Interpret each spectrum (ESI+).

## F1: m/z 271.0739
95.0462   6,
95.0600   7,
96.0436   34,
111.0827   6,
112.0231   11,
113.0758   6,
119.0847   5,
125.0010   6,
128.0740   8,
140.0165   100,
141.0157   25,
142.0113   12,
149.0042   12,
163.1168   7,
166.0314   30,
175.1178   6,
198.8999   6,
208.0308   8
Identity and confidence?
Likely 3-(Cystein-S-yl)paracetamol, CC(=O)Nc1ccc(O)c(SCC(N)C(=O)O)c1 (C11H14N2O4S, [M+H]+). Class: Carboxylic acids and derivatives. Estimated probability 0.71. RT = 69 s.
Candidates for C11H14N2O4S [M+H]+, with the chance of each: 3-(Cystein-S-yl)paracetamol, CC(=O)Nc1ccc(O)c(SCC(N)C(=O)O)c1 (71%); something else (29%)

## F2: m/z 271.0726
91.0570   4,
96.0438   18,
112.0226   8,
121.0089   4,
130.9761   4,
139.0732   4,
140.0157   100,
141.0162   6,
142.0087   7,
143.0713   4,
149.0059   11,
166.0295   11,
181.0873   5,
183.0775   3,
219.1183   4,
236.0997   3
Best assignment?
Likely 3-(Cystein-S-yl)paracetamol, CC(=O)Nc1ccc(O)c(SCC(N)C(=O)O)c1 (C11H14N2O4S, [M+H]+). Class: Carboxylic acids and derivatives. Estimated probability 0.73. RT = 71 s.
Candidates for C11H14N2O4S [M+H]+, with the chance of each: 3-(Cystein-S-yl)paracetamol, CC(=O)Nc1ccc(O)c(SCC(N)C(=O)O)c1 (73%); something else (27%)

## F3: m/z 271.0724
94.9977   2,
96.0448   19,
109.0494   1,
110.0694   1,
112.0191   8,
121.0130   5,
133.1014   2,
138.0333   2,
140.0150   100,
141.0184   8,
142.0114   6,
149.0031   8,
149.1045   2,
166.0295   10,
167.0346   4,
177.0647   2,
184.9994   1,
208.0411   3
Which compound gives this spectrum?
Likely 3-(Cystein-S-yl)paracetamol, CC(=O)Nc1ccc(O)c(SCC(N)C(=O)O)c1 (C11H14N2O4S, [M+H]+). Class: Carboxylic acids and derivatives. Estimated probability 0.73. RT = 84 s.
Candidates for C11H14N2O4S [M+H]+, with the chance of each: 3-(Cystein-S-yl)paracetamol, CC(=O)Nc1ccc(O)c(SCC(N)C(=O)O)c1 (73%); something else (27%)

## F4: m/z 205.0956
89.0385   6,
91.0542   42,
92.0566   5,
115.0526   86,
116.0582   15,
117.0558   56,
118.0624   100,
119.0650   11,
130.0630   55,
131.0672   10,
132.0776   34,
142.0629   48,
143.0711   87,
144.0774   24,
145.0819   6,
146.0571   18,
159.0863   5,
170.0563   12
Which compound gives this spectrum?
Precursor loses C2H5NO2 to 130.0630. Composition C11H13N2O2+; not identified further. A better scan would help confirm this. RT = 152 s

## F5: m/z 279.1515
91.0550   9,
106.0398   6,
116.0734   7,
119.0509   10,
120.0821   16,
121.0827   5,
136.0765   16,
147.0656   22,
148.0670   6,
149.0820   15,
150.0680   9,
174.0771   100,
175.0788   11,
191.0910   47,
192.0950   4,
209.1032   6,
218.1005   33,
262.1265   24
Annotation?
Precursor loses NH3 to 262.1265. Formula candidates: C11H23N2O6+, score 0.25. RT = 156 s

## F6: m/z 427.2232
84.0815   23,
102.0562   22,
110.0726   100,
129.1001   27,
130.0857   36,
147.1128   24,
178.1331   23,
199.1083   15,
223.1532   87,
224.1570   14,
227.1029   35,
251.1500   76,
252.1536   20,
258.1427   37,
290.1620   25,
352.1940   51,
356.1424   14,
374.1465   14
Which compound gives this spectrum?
Precursor loses C2H5NO2 to 352.1940. Fragments with one fitting formula: 84.0815 C5H10N+. Often a marker: 84.0815 (lysine or pipecolate immonium); isomers are possible. Formula candidates: C21H35N2O5S+, score 0.10. RT = 159 s

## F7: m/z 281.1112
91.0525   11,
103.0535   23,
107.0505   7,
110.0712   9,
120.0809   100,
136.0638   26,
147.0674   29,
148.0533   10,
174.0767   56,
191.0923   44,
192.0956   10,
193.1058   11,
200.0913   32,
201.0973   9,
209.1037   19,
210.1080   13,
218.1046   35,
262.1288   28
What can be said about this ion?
Fragments with one fitting formula: 120.0809 C8H10N+. Often a marker: 120.0809 (phenylalanine immonium); isomers are possible. Formula candidates: C13H17N2O5+, score 0.89. The first would be C13H16N2O5 as [M+H]+. RT = 160 s

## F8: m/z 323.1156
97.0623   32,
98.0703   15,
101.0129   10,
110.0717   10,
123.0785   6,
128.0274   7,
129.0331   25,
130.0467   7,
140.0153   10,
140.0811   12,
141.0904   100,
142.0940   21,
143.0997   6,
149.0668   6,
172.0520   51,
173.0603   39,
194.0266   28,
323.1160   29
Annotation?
Formula candidates: C14H19N4O3S+, score 0.49. RT = 163 s

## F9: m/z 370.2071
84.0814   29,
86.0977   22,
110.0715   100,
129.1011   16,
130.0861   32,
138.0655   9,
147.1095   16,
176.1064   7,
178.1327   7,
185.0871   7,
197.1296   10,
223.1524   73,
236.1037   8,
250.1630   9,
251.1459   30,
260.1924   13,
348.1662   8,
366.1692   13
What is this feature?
Ion C16H28N5O5+, likely [M+H]+ of C16H27N5O5; structure open. A better scan would help confirm this. Estimated probability 0.83. RT = 164 s

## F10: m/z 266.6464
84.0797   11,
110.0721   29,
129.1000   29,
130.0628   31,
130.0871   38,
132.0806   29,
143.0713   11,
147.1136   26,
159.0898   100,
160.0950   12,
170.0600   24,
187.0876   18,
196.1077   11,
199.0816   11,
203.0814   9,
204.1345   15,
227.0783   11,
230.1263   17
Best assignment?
Unknown. RT = 164 s

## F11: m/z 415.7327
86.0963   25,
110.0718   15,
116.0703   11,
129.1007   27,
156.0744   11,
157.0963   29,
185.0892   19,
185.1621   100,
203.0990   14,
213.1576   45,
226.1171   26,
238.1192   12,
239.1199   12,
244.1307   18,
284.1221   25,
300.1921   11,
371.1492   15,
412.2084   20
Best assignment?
Fragments with one fitting formula: 116.0703 C5H10NO2+, 86.0963 C5H12N+. Often a marker: 86.0963 (leucine or isoleucine immonium); isomers are possible. RT = 167 s

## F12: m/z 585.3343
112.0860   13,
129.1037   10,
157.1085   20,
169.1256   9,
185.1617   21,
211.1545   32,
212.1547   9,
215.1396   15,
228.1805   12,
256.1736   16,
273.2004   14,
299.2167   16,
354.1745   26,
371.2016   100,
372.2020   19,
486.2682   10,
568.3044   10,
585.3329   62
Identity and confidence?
Ion C25H45N8O8+, likely [M+H]+ of C25H44N8O8; structure open. A better scan would help confirm this. Estimated probability 0.90. RT = 169 s.
Candidates for C25H44N8O8 [M+H]+, with the chance of each: CC(C)C(NC(=O)C1CCCN1C(=O)C(CC(=O)O)NC(=O)C(NC(=O)C(N)CCCNC(=N)N)C(C)C)C(=O)O (in silico) (15%); something else (85%)

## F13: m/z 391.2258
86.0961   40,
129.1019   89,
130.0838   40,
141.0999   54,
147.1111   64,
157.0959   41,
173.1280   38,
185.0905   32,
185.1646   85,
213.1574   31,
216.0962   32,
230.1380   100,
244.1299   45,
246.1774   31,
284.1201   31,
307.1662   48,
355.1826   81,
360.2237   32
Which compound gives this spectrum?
Fragments with one fitting formula: 147.1111 C6H15N2O2+, 86.0961 C5H12N+. Often a marker: 86.0961 (leucine or isoleucine immonium); isomers are possible. RT = 171 s

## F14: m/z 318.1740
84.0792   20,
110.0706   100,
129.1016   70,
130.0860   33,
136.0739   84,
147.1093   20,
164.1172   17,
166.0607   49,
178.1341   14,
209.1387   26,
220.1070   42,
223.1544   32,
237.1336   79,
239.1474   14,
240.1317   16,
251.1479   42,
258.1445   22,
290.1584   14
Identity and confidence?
Fragments with one fitting formula: 84.0792 C5H10N+. Often a marker: 84.0792 (lysine or pipecolate immonium); isomers are possible. RT = 171 s

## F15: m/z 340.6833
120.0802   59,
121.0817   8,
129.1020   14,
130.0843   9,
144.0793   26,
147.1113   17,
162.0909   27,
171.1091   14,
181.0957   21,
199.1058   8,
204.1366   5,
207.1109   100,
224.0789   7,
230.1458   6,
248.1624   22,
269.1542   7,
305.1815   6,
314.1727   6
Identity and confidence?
Fragments with one fitting formula: 120.0802 C8H10N+. Often a marker: 120.0802 (phenylalanine immonium); isomers are possible. RT = 171 s

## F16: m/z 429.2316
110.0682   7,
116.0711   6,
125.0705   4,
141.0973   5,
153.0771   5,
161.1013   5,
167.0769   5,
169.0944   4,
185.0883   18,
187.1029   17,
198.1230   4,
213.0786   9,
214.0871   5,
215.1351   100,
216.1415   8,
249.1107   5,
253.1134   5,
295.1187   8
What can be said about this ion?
Composition C19H33N4O7+; not identified further. A better scan would help confirm this. Some main peaks are unassigned, so the spectrum may be mixed. RT = 174 s

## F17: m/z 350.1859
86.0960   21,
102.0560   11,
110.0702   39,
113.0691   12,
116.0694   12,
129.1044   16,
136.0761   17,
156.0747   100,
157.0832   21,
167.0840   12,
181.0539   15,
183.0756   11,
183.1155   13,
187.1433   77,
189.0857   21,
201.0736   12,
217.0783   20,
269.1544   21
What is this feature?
Fragments with one fitting formula: 136.0761 C8H10NO+, 116.0694 C5H10NO2+, 86.0960 C5H12N+. Often a marker: 136.0761 (tyrosine immonium), 86.0960 (leucine or isoleucine immonium); isomers are possible. RT = 175 s

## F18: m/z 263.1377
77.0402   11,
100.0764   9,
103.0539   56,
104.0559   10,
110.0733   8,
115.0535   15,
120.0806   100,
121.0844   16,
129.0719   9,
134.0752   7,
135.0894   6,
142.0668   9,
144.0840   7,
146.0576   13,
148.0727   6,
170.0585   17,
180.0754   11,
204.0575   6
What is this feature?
Ion C14H19N2O3+, likely [M+H]+ of C14H18N2O3; structure open. Class: Carboxylic acids and derivatives. Estimated probability 0.84. RT = 177 s

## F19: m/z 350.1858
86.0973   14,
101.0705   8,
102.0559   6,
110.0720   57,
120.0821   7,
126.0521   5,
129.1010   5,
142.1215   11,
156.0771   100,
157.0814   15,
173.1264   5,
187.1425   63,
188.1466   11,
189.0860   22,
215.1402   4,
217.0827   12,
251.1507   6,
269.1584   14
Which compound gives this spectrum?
Fragments with one fitting formula: 102.0559 C4H8NO2+, 101.0705 C4H9N2O+, 86.0973 C5H12N+. RT = 178 s

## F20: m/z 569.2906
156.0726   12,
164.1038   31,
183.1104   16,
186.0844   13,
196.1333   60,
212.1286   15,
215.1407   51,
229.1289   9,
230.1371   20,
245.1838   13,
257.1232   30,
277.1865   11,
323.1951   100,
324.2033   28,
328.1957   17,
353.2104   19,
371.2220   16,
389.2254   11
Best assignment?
Precursor loses C6H12O6 to 389.2254, C12H20O10 to 245.1838. RT = 179 s

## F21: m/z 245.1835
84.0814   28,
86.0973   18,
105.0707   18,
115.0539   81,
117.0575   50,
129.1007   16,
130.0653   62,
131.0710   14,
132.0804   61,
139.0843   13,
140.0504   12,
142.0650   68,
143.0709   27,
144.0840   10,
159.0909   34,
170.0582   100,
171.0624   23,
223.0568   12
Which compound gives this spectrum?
No confident match or formula. RT = 181 s

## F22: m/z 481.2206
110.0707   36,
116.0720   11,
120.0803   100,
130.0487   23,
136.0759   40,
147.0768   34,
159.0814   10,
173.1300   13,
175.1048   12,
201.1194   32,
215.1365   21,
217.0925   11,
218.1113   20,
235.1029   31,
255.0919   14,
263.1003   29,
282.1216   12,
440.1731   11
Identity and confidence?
Fragments with one fitting formula: 136.0759 C8H10NO+, 120.0803 C8H10N+. Often a marker: 136.0759 (tyrosine immonium), 120.0803 (phenylalanine immonium); isomers are possible. RT = 187 s

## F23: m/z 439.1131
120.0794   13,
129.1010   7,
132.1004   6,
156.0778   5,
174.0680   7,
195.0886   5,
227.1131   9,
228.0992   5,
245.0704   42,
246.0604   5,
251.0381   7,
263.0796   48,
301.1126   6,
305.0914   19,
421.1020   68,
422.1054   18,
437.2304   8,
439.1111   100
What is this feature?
Precursor loses H2O to 421.1020, C6H8O6 to 263.0796. Formula candidates: C22H19N2O8+, score 0.20; C19H23N2O8S+, score 0.10. RT = 190 s

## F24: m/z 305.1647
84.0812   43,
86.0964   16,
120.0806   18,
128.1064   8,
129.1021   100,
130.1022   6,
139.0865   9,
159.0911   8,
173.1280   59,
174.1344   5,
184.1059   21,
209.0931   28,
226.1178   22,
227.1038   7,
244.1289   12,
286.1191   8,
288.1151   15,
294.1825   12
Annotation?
Fragments with one fitting formula: 120.0806 C8H10N+, 86.0964 C5H12N+, 84.0812 C5H10N+. Often a marker: 120.0806 (phenylalanine immonium), 86.0964 (leucine or isoleucine immonium), 84.0812 (lysine or pipecolate immonium); isomers are possible. RT = 191 s

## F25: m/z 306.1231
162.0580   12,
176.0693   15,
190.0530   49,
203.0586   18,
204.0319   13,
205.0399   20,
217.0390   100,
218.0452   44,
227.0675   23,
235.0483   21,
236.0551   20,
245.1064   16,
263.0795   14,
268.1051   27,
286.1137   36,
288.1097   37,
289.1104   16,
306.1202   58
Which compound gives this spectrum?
Formula candidates: C18H16N3O2+, score 0.36. RT = 194 s

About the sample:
Organisms in the study include: Homo sapiens, Bacteria
MS platform: Orbitrap Fusion
Preparation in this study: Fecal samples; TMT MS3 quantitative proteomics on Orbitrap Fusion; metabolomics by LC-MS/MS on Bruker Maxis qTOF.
Dataset: UC Severity Multiomics MSV000082094
